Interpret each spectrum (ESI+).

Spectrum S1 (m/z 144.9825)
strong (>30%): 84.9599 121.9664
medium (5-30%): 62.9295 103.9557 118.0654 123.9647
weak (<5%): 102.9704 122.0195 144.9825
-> Reads as inorganic or metal-containing ion. RT 1.1 min.

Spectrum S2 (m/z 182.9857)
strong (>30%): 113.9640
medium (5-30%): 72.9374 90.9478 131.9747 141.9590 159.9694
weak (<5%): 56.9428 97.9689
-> Reads as inorganic or metal-containing ion. RT 1.6 min.

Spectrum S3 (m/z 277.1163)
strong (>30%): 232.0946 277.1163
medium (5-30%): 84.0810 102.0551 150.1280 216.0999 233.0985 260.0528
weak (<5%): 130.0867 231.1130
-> Likely formula C12H18N2O4 ([M+Na]+, ion C12H18N2NaO4+). RT 1.1 min.
Peak formulas, by exact mass: 277.1163 C12H18N2NaO4+ (precursor) | 232.0946 C11H15NNaO3+ (loss of CH3NO) | 216.0999 C11H15NNaO2+ (loss of CH3NO2) | 150.1280 C10H16N+ | 130.0867 C6H12NO2+ | 102.0551 C4H8NO2+ | 84.0810 C5H10N+
Candidates for C12H18N2O4 [M+Na]+, with the chance of each: Pyridosine, Cc1cc(=O)c(O)cn1CCCCC(N)C(=O)O (7%) | Furosine, NC(CCCCNCC(=O)c1ccco1)C(=O)O (5%) | 2-amino-6-[[2-(furan-2-yl)acetyl]amino]hexanoic acid, NC(CCCCNC(=O)Cc1ccco1)C(=O)O (3%) | not listed (85%)

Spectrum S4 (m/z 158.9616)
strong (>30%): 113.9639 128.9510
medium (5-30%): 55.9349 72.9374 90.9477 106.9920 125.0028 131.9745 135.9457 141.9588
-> Reads as inorganic or metal-containing ion. RT 1.4 min.

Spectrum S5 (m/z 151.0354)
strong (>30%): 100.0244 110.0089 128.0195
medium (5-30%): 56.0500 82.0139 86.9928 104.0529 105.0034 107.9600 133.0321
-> Reads as magnesium adduct ion (MgC5H7N2O2+). A better scan would help confirm this. RT 1.2 min.

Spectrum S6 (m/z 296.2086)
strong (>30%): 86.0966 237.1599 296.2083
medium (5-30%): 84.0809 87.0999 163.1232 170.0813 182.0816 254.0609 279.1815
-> Fragments with one fitting formula: 163.1232 C10H15N2+, 86.0966 C5H12N+, 84.0809 C5H10N+. Candidate ion formulas, none certain: C14H26N5O2+ (64% of fragment height). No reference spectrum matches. RT 1.4 min.

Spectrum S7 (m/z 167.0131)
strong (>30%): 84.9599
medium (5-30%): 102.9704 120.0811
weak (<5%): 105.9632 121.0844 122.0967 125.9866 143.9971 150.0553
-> Reads as calcium adduct ion (CaC5H7N2O2+). RT 1.0 min.

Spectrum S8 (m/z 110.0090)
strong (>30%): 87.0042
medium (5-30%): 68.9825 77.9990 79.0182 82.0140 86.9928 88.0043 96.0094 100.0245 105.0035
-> Reads as magnesium adduct ion (MgC3H4NO2+). RT 1.6 min.

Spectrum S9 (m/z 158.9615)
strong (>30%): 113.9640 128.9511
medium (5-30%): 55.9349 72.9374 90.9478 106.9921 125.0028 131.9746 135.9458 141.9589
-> Reads as inorganic or metal-containing ion. RT 1.6 min.

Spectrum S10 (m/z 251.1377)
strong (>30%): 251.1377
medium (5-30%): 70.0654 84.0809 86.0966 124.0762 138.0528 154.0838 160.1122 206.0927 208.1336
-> Likely formula C11H20N2O3 ([M+Na]+, ion C11H20N2NaO3+). Likely class: Carboxylic acids and derivatives. A better scan would help confirm this. RT 1.3 min.
Peak formulas, by exact mass: 251.1377 C11H20N2NaO3+ (precursor) | 160.1122 C11H14N+ (loss of H6NNaO3) | 154.0838 C6H13NNaO2+ (loss of C5H7NO) | 138.0528 C5H9NNaO2+ | 124.0762 C7H10NO+ | 86.0966 C5H12N+ | 84.0809 C5H10N+ | 70.0654 C4H8N+
Candidates for C11H20N2O3 [M+Na]+, with the chance of each: Leucylproline, CC(C)CC(N)C(=O)N1CCCC1C(=O)O (12%) | Pro-ile, CCC(C)C(NC(=O)C1CCCN1)C(=O)O (4%) | H-Ile-Pro-OH, CCC(C)C(N)C(=O)N1CCCC1C(=O)O (4%) | not listed (80%)

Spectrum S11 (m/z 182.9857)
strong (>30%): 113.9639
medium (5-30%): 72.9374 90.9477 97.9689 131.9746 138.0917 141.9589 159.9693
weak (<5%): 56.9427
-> Reads as inorganic or metal-containing ion. RT 1.4 min.

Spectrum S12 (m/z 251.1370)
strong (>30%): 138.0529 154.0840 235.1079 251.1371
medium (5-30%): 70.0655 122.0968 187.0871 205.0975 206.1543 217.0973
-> The ion is C11H20N2NaO3+. A better scan would help confirm this. RT 1.0 min.

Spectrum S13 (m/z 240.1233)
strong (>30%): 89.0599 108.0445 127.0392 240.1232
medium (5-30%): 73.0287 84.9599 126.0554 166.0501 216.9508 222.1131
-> Tentative composition C12H18NO4+. RT 1.6 min.
Peak formulas, by exact mass: 240.1232 C12H18NO4+ (precursor) | 222.1131 C12H16NO3+ (loss of H2O) | 166.0501 C8H8NO3+ (loss of C4H10O) | 127.0392 C6H7O3+ | 126.0554 C6H8NO2+ | 108.0445 C6H6NO+ | 89.0599 C4H9O2+ | 73.0287 C3H5O2+

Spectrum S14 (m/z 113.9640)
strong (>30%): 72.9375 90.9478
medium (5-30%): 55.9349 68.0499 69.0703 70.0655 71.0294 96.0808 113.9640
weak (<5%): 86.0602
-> Reads as iron adduct ion (FeC2H4NO+). RT 1.7 min.

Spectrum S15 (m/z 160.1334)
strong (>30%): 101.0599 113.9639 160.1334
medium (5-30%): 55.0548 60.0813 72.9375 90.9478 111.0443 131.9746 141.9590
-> The ion is C8H18NO2+. RT 0.9 min.

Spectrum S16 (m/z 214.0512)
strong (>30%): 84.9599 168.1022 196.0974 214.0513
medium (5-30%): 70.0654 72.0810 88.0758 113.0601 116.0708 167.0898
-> The ion is C7H13NNaO3S+. Likely class: Carboxylic acids and derivatives. Another ion of the same compound would help confirm this. RT 1.2 min.
Peak formulas, by exact mass: 214.0513 C7H13NNaO3S+ (precursor) | 116.0708 C5H10NO2+ (loss of C2H3NaOS) | 113.0601 C6H9O2+ | 88.0758 C4H10NO+ | 72.0810 C4H10N+ | 70.0654 C4H8N+

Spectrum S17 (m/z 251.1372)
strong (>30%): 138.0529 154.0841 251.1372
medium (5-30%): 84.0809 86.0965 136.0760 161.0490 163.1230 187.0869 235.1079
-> Likely formula C11H20N2O3 ([M+Na]+, ion C11H20N2NaO3+). Likely class: Carboxylic acids and derivatives. A better scan would help confirm this. RT 1.2 min.
Peak formulas, by exact mass: 251.1372 C11H20N2NaO3+ (precursor) | 163.1230 C10H15N2+ (loss of CH5NaO3) | 154.0841 C6H13NNaO2+ (loss of C5H7NO) | 138.0529 C5H9NNaO2+ | 136.0760 C8H10NO+ | 86.0965 C5H12N+ | 84.0809 C5H10N+
Candidates for C11H20N2O3 [M+Na]+, with the chance of each: Leucylproline, CC(C)CC(N)C(=O)N1CCCC1C(=O)O (9%) | H-Ile-Pro-OH, CCC(C)C(N)C(=O)N1CCCC1C(=O)O (8%) | Pro-ile, CCC(C)C(NC(=O)C1CCCN1)C(=O)O (6%) | not listed (77%)

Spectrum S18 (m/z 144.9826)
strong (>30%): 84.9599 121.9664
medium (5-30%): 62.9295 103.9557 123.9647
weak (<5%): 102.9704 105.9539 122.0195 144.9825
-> Reads as inorganic or metal-containing ion. RT 1.7 min.

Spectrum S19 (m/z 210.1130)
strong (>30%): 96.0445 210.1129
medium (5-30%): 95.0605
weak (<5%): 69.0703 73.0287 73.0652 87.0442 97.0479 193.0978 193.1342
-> Tentative composition C11H16NO3+. RT 1.7 min.
Peak formulas, by exact mass: 210.1129 C11H16NO3+ (precursor) | 96.0445 C5H6NO+ | 87.0442 C4H7O2+ | 73.0652 C4H9O+ | 73.0287 C3H5O2+ | 69.0703 C5H9+
Candidates for C11H15NO3 [M+H]+, with the chance of each: 6-(4-oxo-1-pyridinyl)hexanoic acid, O=C(O)CCCCCn1ccc(=O)cc1 (11%) | 6-pyridin-3-yloxyhexanoic acid, O=C(O)CCCCCOc1cccnc1 (5%) | not listed (84%)

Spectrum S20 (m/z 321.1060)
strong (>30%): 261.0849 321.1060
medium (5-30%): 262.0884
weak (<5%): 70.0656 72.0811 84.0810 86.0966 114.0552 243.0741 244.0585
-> Neutral losses: C2H4O2 to 261.0849. Fragments with one fitting formula: 86.0966 C5H12N+, 84.0810 C5H10N+, 72.0811 C4H10N+, 70.0656 C4H8N+. Candidate ion formulas, none certain: C13H18N2NaO6+ (84% of fragment height). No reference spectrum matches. RT 0.9 min.

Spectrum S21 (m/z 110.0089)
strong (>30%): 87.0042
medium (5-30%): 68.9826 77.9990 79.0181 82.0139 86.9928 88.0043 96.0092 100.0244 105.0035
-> Reads as magnesium adduct ion (MgC3H4NO2+). RT 1.3 min.

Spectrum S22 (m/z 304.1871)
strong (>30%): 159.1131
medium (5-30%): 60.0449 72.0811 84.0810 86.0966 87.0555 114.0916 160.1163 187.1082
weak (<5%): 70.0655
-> [M+H]+ of C13H25N3O5; a weak lead is Ser-Val-Val, CC(C)C(NC(=O)C(NC(=O)C(N)CO)C(C)C)C(=O)O or something close to it. RT 0.9 min.
Peak formulas, by exact mass: 187.1082 C8H15N2O3+ | 159.1131 C7H15N2O2+ | 114.0916 C6H12NO+ | 87.0555 C3H7N2O+ | 86.0966 C5H12N+ | 84.0810 C5H10N+ | 72.0811 C4H10N+ | 60.0449 C2H6NO+
Candidates for C13H25N3O5 [M+H]+, with the chance of each: Ser-Val-Val, CC(C)C(NC(=O)C(NC(=O)C(N)CO)C(C)C)C(=O)O (64%) | not listed (36%)

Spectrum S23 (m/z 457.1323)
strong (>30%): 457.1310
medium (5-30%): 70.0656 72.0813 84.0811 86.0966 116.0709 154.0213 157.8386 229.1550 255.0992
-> Fragments with one fitting formula: 116.0709 C5H10NO2+, 86.0966 C5H12N+, 84.0811 C5H10N+, 72.0813 C4H10N+, 70.0656 C4H8N+. No confident formula. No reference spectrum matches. RT 1.3 min.

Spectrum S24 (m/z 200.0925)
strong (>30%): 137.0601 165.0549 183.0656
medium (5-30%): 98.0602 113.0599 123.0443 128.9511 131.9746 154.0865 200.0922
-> Tentative composition C9H14NO4+. RT 0.9 min.
Peak formulas, by exact mass: 200.0922 C9H14NO4+ (precursor) | 183.0656 C9H11O4+ (loss of NH3) | 165.0549 C9H9O3+ (loss of H2O + NH3) | 154.0865 C8H12NO2+ (loss of CH2O2) | 137.0601 C8H9O2+ (loss of CH5NO2) | 123.0443 C7H7O2+ (loss of C2H7NO2) | 113.0599 C6H9O2+ (loss of C3H5NO2)

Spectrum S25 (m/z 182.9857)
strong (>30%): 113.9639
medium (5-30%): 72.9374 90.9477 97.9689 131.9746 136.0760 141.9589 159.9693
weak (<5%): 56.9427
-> Reads as inorganic or metal-containing ion. RT 1.0 min.

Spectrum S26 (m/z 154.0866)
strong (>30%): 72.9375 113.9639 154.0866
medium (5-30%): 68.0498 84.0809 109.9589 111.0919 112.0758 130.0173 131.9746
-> Tentative composition C8H12NO2+. Another ion of the same compound would help confirm this. RT 1.6 min.

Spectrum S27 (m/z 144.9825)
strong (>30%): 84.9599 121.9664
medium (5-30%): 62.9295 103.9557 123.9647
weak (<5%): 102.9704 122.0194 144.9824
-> Reads as inorganic or metal-containing ion. RT 1.3 min.

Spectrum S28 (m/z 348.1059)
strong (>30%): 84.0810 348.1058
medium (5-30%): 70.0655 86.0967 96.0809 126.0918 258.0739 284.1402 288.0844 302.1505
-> Likely formula C15H19NO7 ([M+Na]+, ion C15H19NNaO7+). A better scan would help confirm this. RT 1.7 min.
Peak formulas, by exact mass: 348.1058 C15H19NNaO7+ (precursor) | 288.0844 C13H15NNaO5+ (loss of C2H4O2) | 258.0739 C12H13NNaO4+ (loss of C3H6O3) | 126.0918 C7H12NO+ | 96.0809 C6H10N+ | 86.0967 C5H12N+ | 84.0810 C5H10N+ | 70.0655 C4H8N+

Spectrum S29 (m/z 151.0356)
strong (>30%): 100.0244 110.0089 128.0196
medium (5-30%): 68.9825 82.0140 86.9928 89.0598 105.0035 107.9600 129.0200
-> Reads as magnesium adduct ion (MgC5H7N2O2+). RT 1.4 min.

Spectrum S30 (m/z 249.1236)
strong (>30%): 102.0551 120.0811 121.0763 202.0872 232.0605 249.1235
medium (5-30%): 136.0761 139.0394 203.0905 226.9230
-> Likely formula C13H16N2O3 ([M+H]+, ion C13H17N2O3+). Likely class: Carboxylic acids and derivatives. RT 1.5 min.
Peak formulas, by exact mass: 249.1235 C13H17N2O3+ (precursor) | 202.0872 C12H12NO2+ (loss of CH5NO) | 139.0394 C7H7O3+ | 136.0761 C8H10NO+ | 121.0763 C7H9N2+ | 120.0811 C8H10N+ | 102.0551 C4H8NO2+

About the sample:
Organism: Homo sapiens
Mass spectrometer: Q Exactive
Study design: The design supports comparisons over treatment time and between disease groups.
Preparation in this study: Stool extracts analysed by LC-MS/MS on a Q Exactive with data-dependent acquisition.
Run details: clinical group: ulcerative colitis; material: feces; time: week 2
Title: Untargeted Metabolomics Samples UCSD
Tags: untargeted metabolomics, LCMS
MassIVE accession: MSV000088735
